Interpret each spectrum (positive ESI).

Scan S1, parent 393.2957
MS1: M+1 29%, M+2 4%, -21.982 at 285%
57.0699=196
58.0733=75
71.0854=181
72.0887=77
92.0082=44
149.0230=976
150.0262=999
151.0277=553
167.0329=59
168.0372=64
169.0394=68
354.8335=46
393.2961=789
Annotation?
Composition C22H42NaO4+; not identified further. tR 894 s. Collision energy 30.

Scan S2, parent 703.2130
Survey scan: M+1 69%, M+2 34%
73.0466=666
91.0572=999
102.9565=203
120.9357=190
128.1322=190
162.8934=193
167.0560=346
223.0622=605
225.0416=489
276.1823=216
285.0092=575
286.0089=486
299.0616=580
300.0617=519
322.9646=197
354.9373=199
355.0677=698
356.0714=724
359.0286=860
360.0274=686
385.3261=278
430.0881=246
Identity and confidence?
Likely siloxane background ion. tR 912 s. Collision energy 30.

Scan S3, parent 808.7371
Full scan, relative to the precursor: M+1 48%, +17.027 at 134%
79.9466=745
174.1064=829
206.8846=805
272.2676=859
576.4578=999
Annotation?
Ion formula probably C50H98NO6+. This scan alone may not settle the call. Much of the strong signal is not assigned to this ion. tR 950 s. Collision energy 30.

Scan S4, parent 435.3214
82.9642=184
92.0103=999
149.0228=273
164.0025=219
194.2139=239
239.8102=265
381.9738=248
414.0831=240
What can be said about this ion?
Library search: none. Ranked ion formulas (unconfirmed): C25H43N2O4+ (score 0.08, explains 35%). tR 987 s. Collision energy 30.

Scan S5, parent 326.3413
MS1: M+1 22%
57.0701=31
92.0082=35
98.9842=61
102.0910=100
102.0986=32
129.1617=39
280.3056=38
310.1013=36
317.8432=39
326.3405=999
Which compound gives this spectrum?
Tentatively 4-hexadecyl-4-methylmorpholin-4-ium, CCCCCCCCCCCCCCCC[N+]1(C)CCOCC1 or a related isomer (C21H44NO, [M]+). tR 1047 s. Collision energy 30.

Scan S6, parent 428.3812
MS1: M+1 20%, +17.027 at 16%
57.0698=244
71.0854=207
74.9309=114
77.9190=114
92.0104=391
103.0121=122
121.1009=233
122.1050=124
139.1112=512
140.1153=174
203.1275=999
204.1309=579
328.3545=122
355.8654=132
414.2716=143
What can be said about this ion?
C26H51O4+; most likely C26H50O4 as [M+H]+. No structure assigned. What was isolated is the M+1 isotope of that ion. tR 1073 s. Collision energy 30.

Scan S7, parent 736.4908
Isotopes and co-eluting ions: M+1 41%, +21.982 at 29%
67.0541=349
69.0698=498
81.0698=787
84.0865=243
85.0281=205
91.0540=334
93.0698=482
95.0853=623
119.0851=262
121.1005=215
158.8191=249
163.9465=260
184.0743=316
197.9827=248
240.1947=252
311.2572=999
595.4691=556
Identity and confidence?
Ion formula probably C41H71NO8P+. Likely class: Glycerophospholipids. tR 1080 s. Collision energy 30.
Peak assignments: 311.2572 C19H35O3+; 240.1947 C14H26NO2+; 121.1005 C9H13+; 119.0851 C9H11+; 95.0853 C7H11+; 93.0698 C7H9+; 91.0540 C7H7+; 85.0281 C4H5O2+; 81.0698 C6H9+; 69.0698 C5H9+; 67.0541 C5H7+

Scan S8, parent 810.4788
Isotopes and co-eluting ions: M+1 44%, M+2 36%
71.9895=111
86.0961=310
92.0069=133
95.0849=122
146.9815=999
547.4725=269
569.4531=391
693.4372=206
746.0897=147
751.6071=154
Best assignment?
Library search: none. Formula: undetermined. Small ions: 95.0849 C7H11+, 86.0961 C5H12N+. Commonly read as 86.0961 (leucine or isoleucine immonium), though other structures fit. tR 1095 s. Collision energy 30.

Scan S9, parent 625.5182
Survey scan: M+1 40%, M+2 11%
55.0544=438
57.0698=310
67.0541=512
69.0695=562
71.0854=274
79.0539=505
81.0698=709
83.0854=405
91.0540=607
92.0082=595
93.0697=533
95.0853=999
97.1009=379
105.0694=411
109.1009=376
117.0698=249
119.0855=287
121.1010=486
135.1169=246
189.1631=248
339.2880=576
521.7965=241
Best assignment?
C41H69O4+; most likely C41H70O5 as [M+H-H2O]+. No structure assigned. Likely class: Glycerolipids. tR 1122 s. Collision energy 30.
Peak assignments: 339.2880 C21H39O3+; 189.1631 C14H21+; 135.1169 C10H15+; 121.1010 C9H13+; 119.0855 C9H11+; 117.0698 C9H9+; 109.1009 C8H13+; 105.0694 C8H9+; 97.1009 C7H13+; 95.0853 C7H11+; 93.0697 C7H9+; 91.0540 C7H7+; 83.0854 C6H11+; 81.0698 C6H9+; 79.0539 C6H7+; 71.0854 C5H11+; 69.0695 C5H9+; 67.0541 C5H7+; 57.0698 C4H9+; 55.0544 C4H7+

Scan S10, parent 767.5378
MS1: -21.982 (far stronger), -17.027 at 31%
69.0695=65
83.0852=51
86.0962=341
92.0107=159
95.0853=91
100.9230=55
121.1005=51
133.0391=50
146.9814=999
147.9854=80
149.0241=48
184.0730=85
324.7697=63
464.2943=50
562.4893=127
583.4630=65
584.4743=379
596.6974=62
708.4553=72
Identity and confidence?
Ion formula probably C41H78NNaO8P+. tR 1125 s. Collision energy 30.

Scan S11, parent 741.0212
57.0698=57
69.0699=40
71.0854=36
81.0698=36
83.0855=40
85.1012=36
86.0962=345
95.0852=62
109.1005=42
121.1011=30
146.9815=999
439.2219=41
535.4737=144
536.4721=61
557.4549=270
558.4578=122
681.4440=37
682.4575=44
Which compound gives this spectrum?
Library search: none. Formula: undetermined. Small ions: 95.0852 C7H11+, 86.0962 C5H12N+, 57.0698 C4H9+. Commonly read as 86.0962 (leucine or isoleucine immonium), though other structures fit. The spectrum may be mixed. tR 1125 s. Collision energy 30.

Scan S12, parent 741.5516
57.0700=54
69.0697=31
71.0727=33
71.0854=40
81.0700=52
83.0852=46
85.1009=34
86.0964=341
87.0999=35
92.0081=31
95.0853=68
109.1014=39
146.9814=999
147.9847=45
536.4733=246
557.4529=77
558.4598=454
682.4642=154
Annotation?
C39H79N2NaO7P+; most likely C39H79N2O7P as [M+Na]+. No structure assigned. This scan alone may not settle the call. The spectrum may be mixed. tR 1126 s. Collision energy 30.
Peak assignments: 558.4598 C30H66NNaO4P+; 146.9814 C2H5NaO4P+; 95.0853 C7H11+; 86.0964 C5H12N+; 83.0852 C6H11+; 81.0700 C6H9+; 71.0854 C5H11+; 57.0700 C4H9+

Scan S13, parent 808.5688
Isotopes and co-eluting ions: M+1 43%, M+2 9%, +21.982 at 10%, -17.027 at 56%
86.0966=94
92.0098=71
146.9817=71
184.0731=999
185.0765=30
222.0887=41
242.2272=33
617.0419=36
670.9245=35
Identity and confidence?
Tentatively CCCCCCCCCCCCCCCC(=O)OCC(COP(=O)([O-])OCC[N+](C)(C)C)OC(=O)CCCCCCCC1OOC(CCCCCCCC)O1 or a related isomer (C42H82NO11P, [M+H]+). Likely class: Glycerophospholipids. tR 1130 s. Collision energy 30.
Peak assignments: 222.0887 C8H17NO4P+; 184.0731 C5H15NO4P+; 86.0966 C5H12N+

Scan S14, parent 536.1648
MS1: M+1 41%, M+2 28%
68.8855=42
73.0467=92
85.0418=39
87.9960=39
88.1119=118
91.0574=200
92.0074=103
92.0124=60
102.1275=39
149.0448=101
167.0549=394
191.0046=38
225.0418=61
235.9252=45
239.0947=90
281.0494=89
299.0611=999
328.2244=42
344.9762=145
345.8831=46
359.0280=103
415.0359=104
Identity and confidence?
Likely siloxane background ion. tR 1130 s. Collision energy 30.

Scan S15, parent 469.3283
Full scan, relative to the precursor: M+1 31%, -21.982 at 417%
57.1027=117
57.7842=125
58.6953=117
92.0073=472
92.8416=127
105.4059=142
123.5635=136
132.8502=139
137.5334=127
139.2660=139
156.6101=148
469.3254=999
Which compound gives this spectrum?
Ion formula probably C28H46NaO4+. Another ion of the same compound would help confirm this. tR 1133 s. Collision energy 30.

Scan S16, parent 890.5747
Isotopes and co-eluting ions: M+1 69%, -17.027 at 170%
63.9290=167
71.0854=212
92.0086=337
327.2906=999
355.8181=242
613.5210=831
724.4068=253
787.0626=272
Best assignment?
Ion formula probably C46H85NO13P+. tR 1150 s. Collision energy 30.
Peak assignments: 613.5210 C43H67NO+•; 327.2906 C23H37N+•; 71.0854 C5H11+

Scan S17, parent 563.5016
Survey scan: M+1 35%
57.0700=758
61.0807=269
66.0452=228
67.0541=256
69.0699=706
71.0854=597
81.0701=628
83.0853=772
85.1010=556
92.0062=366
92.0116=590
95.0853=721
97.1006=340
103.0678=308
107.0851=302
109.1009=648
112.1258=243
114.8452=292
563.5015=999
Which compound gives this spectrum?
C36H67O4+; most likely C36H68O5 as [M+H-H2O]+. No structure assigned. tR 1152 s. Collision energy 30.
Peak assignments: 563.5015 C36H67O4+ precursor; 109.1009 C8H13+; 107.0851 C8H11+; 97.1006 C7H13+; 95.0853 C7H11+; 85.1010 C6H13+; 83.0853 C6H11+; 81.0701 C6H9+; 71.0854 C5H11+; 69.0699 C5H9+; 67.0541 C5H7+; 57.0700 C4H9+

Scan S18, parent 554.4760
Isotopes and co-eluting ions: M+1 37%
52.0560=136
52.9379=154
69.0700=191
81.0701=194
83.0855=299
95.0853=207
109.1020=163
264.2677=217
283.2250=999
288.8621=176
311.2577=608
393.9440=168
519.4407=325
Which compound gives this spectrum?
Composition C33H64NO5+; not identified further. tR 1152 s. Collision energy 30.
Peak assignments: 519.4407 C33H59O4+ (H2O + NH3 lost); 311.2577 C19H35O3+; 264.2677 C18H34N+; 95.0853 C7H11+; 83.0855 C6H11+; 81.0701 C6H9+; 69.0700 C5H9+

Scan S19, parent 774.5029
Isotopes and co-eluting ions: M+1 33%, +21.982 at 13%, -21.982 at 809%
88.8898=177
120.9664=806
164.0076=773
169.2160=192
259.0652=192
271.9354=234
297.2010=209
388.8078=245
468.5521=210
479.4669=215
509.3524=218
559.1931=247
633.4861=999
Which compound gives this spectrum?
Ion formula probably C42H74NNaO8P+. Another ion of the same compound would help confirm this. tR 1163 s. Collision energy 30.

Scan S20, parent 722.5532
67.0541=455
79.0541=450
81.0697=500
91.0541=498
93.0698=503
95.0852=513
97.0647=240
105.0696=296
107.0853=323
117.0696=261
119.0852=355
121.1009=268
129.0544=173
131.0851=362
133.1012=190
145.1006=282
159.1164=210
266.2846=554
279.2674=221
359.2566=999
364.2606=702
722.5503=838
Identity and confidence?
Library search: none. Formula: undetermined. Small ions: 159.1164 C12H15+, 145.1006 C11H13+, 133.1012 C10H13+, 131.0851 C10H11+, 129.0544 C6H9O3+, 121.1009 C9H13+, 119.0852 C9H11+, 117.0696 C9H9+, 107.0853 C8H11+, 105.0696 C8H9+, 97.0647 C6H9O+, 95.0852 C7H11+, 93.0698 C7H9+, 91.0541 C7H7+, 81.0697 C6H9+, 79.0541 C6H7+, 67.0541 C5H7+. Commonly read as 91.0541 (benzyl or tropylium), though other structures fit. The spectrum may be mixed. tR 1165 s. Collision energy 30.

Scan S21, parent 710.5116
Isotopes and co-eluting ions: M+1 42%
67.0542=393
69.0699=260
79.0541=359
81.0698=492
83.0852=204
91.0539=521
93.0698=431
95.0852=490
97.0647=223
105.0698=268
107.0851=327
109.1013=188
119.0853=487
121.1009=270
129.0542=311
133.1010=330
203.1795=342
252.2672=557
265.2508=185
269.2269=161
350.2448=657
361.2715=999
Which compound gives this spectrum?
Composition C40H73NO7P+; not identified further. tR 1169 s. Collision energy 30.
Peak assignments: 350.2448 C17H37NO4P+; 252.2672 C17H34N+; 203.1795 C15H23+; 133.1010 C10H13+; 129.0542 C6H9O3+; 121.1009 C9H13+; 119.0853 C9H11+; 109.1013 C8H13+; 107.0851 C8H11+; 105.0698 C8H9+; 97.0647 C6H9O+; 95.0852 C7H11+; 93.0698 C7H9+; 91.0539 C7H7+; 83.0852 C6H11+; 81.0698 C6H9+; 79.0541 C6H7+; 69.0699 C5H9+; 67.0542 C5H7+

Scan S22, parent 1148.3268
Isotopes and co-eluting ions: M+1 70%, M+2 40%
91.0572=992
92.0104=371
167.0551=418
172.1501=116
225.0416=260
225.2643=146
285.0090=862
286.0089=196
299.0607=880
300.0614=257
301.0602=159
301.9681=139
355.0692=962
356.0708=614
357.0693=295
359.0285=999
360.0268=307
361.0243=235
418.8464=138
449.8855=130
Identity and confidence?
Likely siloxane background ion. tR 1185 s. Collision energy 30.

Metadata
Organism: Mus musculus
Acquired on: Thermo Q Exactive Orbitrap
Run details: genotype: wild type; treatment: odd-chain fatty acid mix (FA 15:0, FA 17:0); time: 96 h; dose: 100 uM; material: differentiated adipocytes (cultured cells); strain: 3T3-L1
Title: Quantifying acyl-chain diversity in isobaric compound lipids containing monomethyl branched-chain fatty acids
